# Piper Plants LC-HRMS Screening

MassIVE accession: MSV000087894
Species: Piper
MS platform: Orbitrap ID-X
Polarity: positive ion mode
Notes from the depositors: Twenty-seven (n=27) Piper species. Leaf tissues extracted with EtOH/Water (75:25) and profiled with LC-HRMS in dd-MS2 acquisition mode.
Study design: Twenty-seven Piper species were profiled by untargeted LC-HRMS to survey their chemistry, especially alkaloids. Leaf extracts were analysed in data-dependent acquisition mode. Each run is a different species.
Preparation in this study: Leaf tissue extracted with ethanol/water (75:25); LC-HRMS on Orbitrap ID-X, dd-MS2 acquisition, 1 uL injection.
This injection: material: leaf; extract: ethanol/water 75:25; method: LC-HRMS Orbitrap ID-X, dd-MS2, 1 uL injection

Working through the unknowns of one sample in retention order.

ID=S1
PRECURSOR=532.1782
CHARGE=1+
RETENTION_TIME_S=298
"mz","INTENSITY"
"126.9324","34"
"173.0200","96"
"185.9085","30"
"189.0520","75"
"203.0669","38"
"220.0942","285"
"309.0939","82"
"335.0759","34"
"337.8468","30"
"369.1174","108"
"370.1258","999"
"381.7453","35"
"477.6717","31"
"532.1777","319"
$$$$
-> Losses from the precursor: C6H10O5 to 370.1258. Ranked ion formulas (unconfirmed): C24H31NNaO11+ (score 0.36, explains 78%). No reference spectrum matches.

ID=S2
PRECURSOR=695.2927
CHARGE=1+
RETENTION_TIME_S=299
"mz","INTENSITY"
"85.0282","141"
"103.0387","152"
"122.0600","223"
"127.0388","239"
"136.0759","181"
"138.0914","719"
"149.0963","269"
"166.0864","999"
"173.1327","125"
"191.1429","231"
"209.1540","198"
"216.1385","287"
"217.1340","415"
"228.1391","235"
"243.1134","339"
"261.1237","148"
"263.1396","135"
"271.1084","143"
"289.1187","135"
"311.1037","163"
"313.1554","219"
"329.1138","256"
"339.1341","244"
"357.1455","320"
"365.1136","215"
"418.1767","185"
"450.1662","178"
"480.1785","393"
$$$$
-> C35H43N4O11+; most likely C35H42N4O11 as [M+H]+. No structure assigned. Likely class: Tetrapyrroles and derivatives.
Ranked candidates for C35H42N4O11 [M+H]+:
  COC(=O)C1C(=O)c2c([nH]c(Cc3[nH]c(C=O)c(C)c3CCO)c2C)C1c1[nH]c(CC2NC(=O)C(C(O)CO)=C2CO)c(C)c1CCC(=O)O (in silico): 11%
  none of these: 89%

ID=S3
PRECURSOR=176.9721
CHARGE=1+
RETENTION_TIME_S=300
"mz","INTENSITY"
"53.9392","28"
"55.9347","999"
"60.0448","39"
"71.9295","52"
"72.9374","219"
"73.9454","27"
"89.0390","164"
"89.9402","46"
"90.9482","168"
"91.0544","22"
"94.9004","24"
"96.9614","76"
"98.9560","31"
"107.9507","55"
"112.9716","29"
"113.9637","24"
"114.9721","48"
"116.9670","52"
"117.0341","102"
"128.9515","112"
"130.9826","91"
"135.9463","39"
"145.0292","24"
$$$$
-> Likely inorganic or metal-containing ion.

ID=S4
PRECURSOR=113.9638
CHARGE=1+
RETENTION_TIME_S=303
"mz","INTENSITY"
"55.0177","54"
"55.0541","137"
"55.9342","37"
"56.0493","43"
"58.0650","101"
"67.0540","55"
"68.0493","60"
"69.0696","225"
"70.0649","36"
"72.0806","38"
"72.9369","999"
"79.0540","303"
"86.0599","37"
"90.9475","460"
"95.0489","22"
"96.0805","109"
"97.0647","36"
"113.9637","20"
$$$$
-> Probably not a sample metabolite as such: iron adduct ion, FeC2H4NO+.

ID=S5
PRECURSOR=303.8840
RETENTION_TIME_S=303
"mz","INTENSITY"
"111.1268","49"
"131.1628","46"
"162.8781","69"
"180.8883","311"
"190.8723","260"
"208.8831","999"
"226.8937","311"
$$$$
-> Likely inorganic or metal-containing ion.

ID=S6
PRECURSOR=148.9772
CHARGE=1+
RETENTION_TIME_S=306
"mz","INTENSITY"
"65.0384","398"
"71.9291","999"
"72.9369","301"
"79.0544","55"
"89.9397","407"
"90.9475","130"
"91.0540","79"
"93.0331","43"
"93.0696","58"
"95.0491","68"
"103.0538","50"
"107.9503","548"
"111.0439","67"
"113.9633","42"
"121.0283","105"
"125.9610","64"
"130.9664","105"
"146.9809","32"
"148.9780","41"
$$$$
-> Likely inorganic or metal-containing ion.

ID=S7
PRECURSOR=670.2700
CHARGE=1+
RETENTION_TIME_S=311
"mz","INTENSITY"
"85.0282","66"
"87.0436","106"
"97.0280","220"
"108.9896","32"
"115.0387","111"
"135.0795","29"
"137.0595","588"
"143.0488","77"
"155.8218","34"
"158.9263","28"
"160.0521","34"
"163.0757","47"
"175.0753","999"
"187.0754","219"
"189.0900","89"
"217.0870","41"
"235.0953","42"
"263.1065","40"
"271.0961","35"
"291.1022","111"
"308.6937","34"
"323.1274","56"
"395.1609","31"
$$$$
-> [M+NH4]+ of C31H40O15; a weak lead is COc1cc(C2OCC3C(c4ccc(OC5OC(COC6OCC(O)(CO)C6O)C(O)C(O)C5O)c(OC)c4)OCC23)ccc1O or something close to it. Likely class: Lignan glycosides.
Ranked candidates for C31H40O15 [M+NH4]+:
  COc1cc(C2OCC3C(c4ccc(OC5OCC(O)(CO)C5O)c(OC)c4)OCC23)ccc1OC1OC(CO)C(O)C(O)C1O: 24%
  COc1cc(C2OCC3C(c4ccc(OC5OC(COC6OCC(O)(CO)C6O)C(O)C(O)C5O)c(OC)c4)OCC23)ccc1O: 6%
  COc1cc(C2OCC3C(c4ccc(OC5OC(CO)C(O)C(O)C5OC5OCC(O)(CO)C5O)c(OC)c4)OCC23)ccc1O: 5%
  none of these: 65%

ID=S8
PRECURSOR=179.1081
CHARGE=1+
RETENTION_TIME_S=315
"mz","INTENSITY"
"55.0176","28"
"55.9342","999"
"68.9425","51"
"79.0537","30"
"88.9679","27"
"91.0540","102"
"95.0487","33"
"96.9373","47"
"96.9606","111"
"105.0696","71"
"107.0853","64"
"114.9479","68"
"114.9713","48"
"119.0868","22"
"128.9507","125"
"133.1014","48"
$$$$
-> By mass alone: 107.0853 C8H11+, 105.0696 C8H9+, 91.0540 C7H7+. Formula: undetermined. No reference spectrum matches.

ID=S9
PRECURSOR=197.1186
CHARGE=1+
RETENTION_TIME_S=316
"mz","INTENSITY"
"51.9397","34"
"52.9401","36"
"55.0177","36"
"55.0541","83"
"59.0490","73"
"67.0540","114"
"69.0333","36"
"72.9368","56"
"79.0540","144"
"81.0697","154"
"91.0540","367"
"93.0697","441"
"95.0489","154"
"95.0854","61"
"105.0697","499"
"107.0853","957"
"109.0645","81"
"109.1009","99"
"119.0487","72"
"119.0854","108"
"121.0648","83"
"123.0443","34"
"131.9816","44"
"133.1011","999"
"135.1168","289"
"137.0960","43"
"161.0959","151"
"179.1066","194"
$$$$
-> Losses from the precursor: H2O to 179.1066, CH2O2 + H2O to 133.1011. By mass alone: 133.1011 C10H13+, 107.0853 C8H11+, 105.0697 C8H9+, 93.0697 C7H9+, 91.0540 C7H7+. Formula: undetermined. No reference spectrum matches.

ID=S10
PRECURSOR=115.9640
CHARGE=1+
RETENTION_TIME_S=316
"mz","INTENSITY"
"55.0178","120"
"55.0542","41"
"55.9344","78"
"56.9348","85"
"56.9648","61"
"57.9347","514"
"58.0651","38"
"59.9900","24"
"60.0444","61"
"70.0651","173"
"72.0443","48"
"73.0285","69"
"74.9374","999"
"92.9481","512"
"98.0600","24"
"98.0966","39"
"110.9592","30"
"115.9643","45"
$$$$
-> Probably not a sample metabolite as such: nickel adduct ion, NiC2H4NO+.

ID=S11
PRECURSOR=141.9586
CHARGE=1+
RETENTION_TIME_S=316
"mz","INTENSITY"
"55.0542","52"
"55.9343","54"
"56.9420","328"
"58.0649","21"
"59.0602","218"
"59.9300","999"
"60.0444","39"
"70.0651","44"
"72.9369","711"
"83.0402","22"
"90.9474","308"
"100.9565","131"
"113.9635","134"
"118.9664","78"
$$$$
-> Likely inorganic or metal-containing ion.

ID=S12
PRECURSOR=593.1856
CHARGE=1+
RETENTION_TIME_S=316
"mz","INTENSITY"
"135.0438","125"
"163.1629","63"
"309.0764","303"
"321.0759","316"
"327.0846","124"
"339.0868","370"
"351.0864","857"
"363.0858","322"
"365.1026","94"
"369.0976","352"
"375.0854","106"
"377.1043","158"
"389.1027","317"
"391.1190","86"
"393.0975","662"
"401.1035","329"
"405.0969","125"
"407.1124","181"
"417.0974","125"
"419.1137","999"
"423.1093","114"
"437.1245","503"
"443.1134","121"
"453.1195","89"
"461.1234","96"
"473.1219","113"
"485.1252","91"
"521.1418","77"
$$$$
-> C28H33O14+; most likely C28H32O14 as [M+H]+. No structure assigned. Much of the strong signal is not assigned to this ion.

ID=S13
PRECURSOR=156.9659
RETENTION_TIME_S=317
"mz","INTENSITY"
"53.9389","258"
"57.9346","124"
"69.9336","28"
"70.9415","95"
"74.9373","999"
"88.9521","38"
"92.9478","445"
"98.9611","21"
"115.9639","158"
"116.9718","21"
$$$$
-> Likely inorganic or metal-containing ion.

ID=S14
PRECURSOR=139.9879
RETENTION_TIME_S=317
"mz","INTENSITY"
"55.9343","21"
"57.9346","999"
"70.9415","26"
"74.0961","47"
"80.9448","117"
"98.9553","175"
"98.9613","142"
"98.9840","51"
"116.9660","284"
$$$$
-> Likely inorganic or metal-containing ion.

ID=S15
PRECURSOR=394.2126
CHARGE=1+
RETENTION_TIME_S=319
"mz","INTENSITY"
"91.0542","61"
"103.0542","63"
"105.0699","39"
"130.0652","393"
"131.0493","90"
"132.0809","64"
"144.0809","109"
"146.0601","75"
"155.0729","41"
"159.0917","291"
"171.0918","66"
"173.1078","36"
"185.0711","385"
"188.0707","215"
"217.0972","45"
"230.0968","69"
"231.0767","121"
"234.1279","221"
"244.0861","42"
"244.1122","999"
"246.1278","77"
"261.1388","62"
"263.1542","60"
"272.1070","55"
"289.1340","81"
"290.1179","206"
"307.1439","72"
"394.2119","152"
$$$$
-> By mass alone: 171.0918 C11H11N2+, 159.0917 C10H11N2+, 144.0809 C10H10N+, 132.0809 C9H10N+, 130.0652 C9H8N+. Ranked ion formulas (unconfirmed): C23H28N3O3+ (score 0.79, explains 100%). The first would be C23H27N3O3 as [M+H]+. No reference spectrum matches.

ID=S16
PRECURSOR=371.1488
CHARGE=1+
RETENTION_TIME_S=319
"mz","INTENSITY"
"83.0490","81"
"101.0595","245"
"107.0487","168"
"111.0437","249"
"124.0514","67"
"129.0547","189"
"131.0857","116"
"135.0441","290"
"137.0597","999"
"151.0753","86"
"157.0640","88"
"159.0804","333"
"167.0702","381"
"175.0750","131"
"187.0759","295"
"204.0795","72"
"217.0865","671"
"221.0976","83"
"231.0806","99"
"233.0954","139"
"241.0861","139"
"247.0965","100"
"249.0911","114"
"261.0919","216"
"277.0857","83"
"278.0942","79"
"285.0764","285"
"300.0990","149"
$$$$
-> [M+H-H2O]+ of C21H24O7; probably Medioresil, COc1cc(C2OCC3C(c4cc(OC)c(O)c(OC)c4)OCC23)ccc1O or a near isomer.
Ranked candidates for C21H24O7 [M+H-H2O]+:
  Medioresil, COc1cc(C2OCC3C(c4cc(OC)c(O)c(OC)c4)OCC23)ccc1O: 20%
  none of these: 80%

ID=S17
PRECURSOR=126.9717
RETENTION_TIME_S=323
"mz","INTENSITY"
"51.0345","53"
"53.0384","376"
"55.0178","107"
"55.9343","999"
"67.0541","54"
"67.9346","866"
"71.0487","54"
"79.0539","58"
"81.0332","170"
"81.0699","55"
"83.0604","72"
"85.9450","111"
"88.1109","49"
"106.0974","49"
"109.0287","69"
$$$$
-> Probably not a sample metabolite as such: iron adduct ion, FeC3H5NO+.

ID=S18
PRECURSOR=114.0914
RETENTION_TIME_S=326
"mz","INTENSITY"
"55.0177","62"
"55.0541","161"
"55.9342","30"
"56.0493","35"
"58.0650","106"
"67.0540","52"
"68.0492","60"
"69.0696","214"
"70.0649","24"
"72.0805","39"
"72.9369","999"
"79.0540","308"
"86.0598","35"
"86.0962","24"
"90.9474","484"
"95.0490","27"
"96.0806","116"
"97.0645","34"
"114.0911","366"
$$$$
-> Losses from the precursor: H2O to 96.0806, H2O + NH3 to 79.0540, CH3NO to 69.0696. C6H12NO+; most likely C6H11NO as [M+H]+. No structure assigned. Much of the strong signal is not assigned to this ion.

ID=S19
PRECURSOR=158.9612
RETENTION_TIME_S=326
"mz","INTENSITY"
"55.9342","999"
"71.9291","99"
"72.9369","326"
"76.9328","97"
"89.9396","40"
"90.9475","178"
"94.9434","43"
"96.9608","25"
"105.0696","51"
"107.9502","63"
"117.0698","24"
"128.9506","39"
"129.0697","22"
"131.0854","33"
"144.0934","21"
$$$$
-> Likely inorganic or metal-containing ion.
